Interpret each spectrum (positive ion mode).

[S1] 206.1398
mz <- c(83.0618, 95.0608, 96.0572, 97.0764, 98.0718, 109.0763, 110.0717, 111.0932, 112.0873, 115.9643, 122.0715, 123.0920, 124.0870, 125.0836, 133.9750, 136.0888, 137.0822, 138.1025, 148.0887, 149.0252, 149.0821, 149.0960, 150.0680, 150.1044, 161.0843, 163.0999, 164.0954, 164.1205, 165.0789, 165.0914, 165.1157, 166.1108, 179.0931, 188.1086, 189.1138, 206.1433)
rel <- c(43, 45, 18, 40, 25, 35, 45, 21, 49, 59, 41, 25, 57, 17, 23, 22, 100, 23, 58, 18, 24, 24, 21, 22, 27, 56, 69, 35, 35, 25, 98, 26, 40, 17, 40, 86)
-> Precursor loses NH3 to 189.1138. Fragments with one fitting formula: 149.0821 C7H9N4+, 138.1025 C7H12N3+, 137.0822 C6H9N4+, 124.0870 C6H10N3+, 122.0715 C6H8N3+, 109.0763 C6H9N2+, 97.0764 C5H9N2+, 95.0608 C5H7N2+. tR 396 s.

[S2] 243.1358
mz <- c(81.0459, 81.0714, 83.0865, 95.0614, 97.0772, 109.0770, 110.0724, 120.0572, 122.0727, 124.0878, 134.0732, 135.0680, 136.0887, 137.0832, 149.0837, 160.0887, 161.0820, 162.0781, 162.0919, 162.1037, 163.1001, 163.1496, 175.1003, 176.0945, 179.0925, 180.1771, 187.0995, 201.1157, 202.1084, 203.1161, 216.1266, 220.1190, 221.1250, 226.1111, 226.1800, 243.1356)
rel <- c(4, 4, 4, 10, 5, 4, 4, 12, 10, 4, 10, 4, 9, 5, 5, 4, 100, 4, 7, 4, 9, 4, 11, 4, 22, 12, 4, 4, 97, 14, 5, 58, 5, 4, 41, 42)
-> Tentative composition C12H15N6+. Another ion of the same compound would help confirm this. tR 396 s.
Peaks: 95.0614 C5H7N2+ (C7H8N4 lost); 109.0770 C6H9N2+ (C6H6N4 lost); 137.0832 C6H9N4+ (C6H6N2 lost); 161.0820 C8H9N4+ (C4H6N2 lost); 202.1084 C10H12N5+ (C2H3N lost); 203.1161 C10H13N5+•; 243.1356 C12H15N6+ precursor

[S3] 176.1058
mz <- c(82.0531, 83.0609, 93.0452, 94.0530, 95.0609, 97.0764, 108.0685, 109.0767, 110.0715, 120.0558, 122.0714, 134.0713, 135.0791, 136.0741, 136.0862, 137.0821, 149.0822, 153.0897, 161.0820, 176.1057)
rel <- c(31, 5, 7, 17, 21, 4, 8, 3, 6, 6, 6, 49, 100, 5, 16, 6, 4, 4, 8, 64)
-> Fragments with one fitting formula: 161.0820 C8H9N4+, 137.0821 C6H9N4+, 134.0713 C7H8N3+, 122.0714 C6H8N3+, 120.0558 C6H6N3+, 110.0715 C5H8N3+. tR 396 s.

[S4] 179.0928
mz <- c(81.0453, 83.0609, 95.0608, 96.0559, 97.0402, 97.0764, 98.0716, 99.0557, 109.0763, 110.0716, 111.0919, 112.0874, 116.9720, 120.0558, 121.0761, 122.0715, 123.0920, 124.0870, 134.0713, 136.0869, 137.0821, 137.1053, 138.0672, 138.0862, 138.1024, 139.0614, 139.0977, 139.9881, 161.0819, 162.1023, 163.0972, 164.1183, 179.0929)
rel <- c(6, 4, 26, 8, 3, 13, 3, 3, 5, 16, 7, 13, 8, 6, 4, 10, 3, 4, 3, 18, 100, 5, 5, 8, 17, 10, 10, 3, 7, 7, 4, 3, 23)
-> C8H11N4O+; most likely C8H10N4O as [M+H]+. No structure assigned. tR 397 s.
Peaks: 81.0453 C4H5N2+ (C4H6N2O lost); 83.0609 C4H7N2+ (C4H4N2O lost); 95.0608 C5H7N2+ (C3H4N2O lost); 96.0559 C4H6N3+ (C4H5NO lost); 97.0764 C5H9N2+ (C3H2N2O lost); 109.0763 C6H9N2+ (C2H2N2O lost); 110.0716 C5H8N3+ (C3H3NO lost); 111.0919 C6H11N2+ (C2N2O lost); 112.0874 C5H10N3+ (C3HNO lost); 120.0558 C6H6N3+ (C2H5NO lost); 122.0715 C6H8N3+ (C2H3NO lost); 136.0869 C7H10N3+ (HNCO lost); 137.0821 C6H9N4+ (C2H2O lost); 138.0672 C6H8N3O+ (C2H3N lost); 139.0614 C5H7N4O+ (C3H4 lost); 161.0819 C8H9N4+ (H2O lost); 179.0929 C8H11N4O+ precursor

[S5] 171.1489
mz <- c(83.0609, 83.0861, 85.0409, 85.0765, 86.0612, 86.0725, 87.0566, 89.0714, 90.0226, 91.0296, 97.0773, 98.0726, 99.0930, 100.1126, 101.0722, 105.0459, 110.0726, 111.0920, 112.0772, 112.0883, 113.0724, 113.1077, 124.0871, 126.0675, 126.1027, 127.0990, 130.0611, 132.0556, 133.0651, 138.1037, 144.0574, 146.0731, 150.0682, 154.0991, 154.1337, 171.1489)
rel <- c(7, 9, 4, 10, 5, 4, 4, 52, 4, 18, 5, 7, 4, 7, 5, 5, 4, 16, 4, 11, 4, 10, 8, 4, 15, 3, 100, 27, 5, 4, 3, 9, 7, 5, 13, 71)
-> Tentative composition C9H19N2O+. This spectrum alone may not be enough to confirm it. tR 397 s.

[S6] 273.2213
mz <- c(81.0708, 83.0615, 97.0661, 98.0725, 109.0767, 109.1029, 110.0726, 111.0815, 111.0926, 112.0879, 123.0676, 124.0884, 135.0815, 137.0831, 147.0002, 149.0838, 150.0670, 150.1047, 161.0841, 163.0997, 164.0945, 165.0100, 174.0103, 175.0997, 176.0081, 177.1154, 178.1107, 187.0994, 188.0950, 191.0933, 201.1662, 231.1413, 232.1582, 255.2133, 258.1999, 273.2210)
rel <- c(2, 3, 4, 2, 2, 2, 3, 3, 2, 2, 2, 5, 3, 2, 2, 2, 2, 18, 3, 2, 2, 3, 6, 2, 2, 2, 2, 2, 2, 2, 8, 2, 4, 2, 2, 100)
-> Tentative composition C19H29O+. This scan alone may not settle the call. tR 399 s.

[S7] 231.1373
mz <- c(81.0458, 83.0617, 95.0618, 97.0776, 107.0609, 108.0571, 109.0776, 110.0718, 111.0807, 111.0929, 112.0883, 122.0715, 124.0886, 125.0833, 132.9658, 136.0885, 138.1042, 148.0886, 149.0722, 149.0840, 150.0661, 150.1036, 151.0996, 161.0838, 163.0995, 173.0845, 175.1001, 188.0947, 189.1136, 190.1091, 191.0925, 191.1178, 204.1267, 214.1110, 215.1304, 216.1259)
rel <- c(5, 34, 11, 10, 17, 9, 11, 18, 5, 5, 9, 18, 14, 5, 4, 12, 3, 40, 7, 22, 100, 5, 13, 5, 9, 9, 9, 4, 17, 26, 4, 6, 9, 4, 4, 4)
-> Fragments with one fitting formula: 122.0715 C6H8N3+, 111.0807 C7H11O+. tR 400 s.

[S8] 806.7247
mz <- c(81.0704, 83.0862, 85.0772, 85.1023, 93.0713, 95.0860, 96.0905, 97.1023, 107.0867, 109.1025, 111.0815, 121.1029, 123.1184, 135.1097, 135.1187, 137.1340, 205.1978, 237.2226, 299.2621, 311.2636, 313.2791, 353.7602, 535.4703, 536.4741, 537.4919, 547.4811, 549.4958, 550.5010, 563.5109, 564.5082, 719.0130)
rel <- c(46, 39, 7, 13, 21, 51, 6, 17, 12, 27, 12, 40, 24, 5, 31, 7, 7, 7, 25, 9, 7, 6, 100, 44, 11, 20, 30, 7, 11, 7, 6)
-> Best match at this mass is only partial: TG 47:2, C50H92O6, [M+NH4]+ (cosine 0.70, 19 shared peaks). Fragments with one fitting formula: 95.0860 C7H11+, 83.0862 C6H11+, 81.0704 C6H9+. tR 401 s.

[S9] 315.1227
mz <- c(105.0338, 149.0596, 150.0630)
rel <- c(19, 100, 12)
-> [M+H]+ of C18H18O5; probably Diethylene glycol dibenzoate, O=C(OCCOCCOC(=O)c1ccccc1)c1ccccc1 or a near isomer. tR 401 s.
Peaks: 105.0338 C7H5O+; 149.0596 C9H9O2+ (C9H10O3 lost)
Candidates for C18H18O5 [M+H]+, with the chance of each: 42% Diethylene glycol dibenzoate, O=C(OCCOCCOC(=O)c1ccccc1)c1ccccc1; 58% none of these

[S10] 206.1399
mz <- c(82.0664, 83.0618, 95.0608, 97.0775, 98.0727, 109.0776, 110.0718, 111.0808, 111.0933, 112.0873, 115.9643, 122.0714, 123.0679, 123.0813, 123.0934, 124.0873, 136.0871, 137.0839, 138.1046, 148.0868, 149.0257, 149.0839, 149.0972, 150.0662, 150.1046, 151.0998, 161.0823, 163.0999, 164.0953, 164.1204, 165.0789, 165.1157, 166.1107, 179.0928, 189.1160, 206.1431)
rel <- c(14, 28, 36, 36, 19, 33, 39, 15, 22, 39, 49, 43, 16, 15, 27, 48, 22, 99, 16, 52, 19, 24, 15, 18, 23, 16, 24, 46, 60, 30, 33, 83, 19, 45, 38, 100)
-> Precursor loses C2H7N to 161.0823. Fragments with one fitting formula: 161.0823 C8H9N4+, 148.0868 C8H10N3+, 136.0871 C7H10N3+, 122.0714 C6H8N3+, 95.0608 C5H7N2+. tR 401 s.

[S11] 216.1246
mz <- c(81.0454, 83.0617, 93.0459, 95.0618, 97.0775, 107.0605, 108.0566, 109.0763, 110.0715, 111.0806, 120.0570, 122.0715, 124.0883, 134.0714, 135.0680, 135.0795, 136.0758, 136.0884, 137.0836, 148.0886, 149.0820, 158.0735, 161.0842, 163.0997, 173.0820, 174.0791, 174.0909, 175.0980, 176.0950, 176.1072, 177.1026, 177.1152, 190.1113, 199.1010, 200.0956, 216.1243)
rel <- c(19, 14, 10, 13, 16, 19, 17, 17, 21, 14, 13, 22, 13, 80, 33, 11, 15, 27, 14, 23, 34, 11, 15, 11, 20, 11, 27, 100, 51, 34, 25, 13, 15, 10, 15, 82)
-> The ion is C11H14N5+. This scan alone may not settle the call. tR 402 s.

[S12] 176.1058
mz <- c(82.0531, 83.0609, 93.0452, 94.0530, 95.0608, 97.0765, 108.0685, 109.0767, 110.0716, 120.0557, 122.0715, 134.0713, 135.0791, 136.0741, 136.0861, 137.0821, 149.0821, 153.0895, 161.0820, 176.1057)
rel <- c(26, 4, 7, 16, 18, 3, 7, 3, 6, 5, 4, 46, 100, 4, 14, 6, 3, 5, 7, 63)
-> Fragments with one fitting formula: 161.0820 C8H9N4+, 137.0821 C6H9N4+, 134.0713 C7H8N3+, 110.0716 C5H8N3+. tR 402 s.

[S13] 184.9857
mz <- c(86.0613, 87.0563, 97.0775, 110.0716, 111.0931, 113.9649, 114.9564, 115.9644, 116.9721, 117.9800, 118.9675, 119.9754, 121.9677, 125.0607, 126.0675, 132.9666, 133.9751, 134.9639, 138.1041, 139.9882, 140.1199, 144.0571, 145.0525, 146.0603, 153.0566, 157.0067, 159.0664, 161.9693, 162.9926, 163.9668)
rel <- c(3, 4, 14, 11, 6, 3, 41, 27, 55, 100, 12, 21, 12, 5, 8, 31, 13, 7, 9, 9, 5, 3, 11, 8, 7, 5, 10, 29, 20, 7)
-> Reads as inorganic or metal-containing ion. tR 403 s.

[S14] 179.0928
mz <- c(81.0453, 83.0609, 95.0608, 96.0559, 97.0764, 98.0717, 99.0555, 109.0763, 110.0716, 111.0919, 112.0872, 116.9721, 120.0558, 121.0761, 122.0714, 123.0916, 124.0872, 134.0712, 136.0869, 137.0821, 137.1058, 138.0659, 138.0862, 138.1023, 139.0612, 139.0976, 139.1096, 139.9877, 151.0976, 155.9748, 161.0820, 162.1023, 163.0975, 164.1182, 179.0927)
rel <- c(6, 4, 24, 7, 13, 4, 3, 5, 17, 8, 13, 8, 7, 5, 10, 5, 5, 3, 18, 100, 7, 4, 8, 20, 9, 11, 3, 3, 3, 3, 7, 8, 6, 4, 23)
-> C8H11N4O+; most likely C8H10N4O as [M+H]+. No structure assigned. tR 403 s.
Peaks: 81.0453 C4H5N2+ (C4H6N2O lost); 83.0609 C4H7N2+ (C4H4N2O lost); 95.0608 C5H7N2+ (C3H4N2O lost); 96.0559 C4H6N3+ (C4H5NO lost); 97.0764 C5H9N2+ (C3H2N2O lost); 98.0717 C4H8N3+ (C4H3NO lost); 109.0763 C6H9N2+ (C2H2N2O lost); 110.0716 C5H8N3+ (C3H3NO lost); 111.0919 C6H11N2+ (C2N2O lost); 112.0872 C5H10N3+ (C3HNO lost); 120.0558 C6H6N3+ (C2H5NO lost); 121.0761 C7H9N2+ (CH2N2O lost); 122.0714 C6H8N3+ (C2H3NO lost); 124.0872 C6H10N3+ (C2HNO lost); 136.0869 C7H10N3+ (HNCO lost); 137.0821 C6H9N4+ (C2H2O lost); 138.0659 C6H8N3O+ (C2H3N lost); 139.0612 C5H7N4O+ (C3H4 lost); 161.0820 C8H9N4+ (H2O lost); 179.0927 C8H11N4O+ precursor

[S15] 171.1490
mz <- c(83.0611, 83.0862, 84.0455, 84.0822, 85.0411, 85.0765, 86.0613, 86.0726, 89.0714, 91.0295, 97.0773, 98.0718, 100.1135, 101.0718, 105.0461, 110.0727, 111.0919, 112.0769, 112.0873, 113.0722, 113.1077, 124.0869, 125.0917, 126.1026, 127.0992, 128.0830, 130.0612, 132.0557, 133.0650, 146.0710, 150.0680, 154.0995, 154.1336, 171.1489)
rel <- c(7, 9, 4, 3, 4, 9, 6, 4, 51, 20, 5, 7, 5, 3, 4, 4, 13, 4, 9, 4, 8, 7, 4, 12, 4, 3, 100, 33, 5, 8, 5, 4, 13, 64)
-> Tentative composition C9H19N2O+. This spectrum alone may not be enough to confirm it. tR 403 s.

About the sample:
Source given for the study: Bike
MS platform: Q Exactive
Preparation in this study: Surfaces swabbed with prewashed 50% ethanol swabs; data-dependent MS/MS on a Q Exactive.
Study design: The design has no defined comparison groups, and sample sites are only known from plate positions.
Setting: bike and helmet surfaces
Material: swab of bike, helmet or lock surface
Extract: 50% ethanol swab
Study: Wide MS Course Human Habitat Group 1
MassIVE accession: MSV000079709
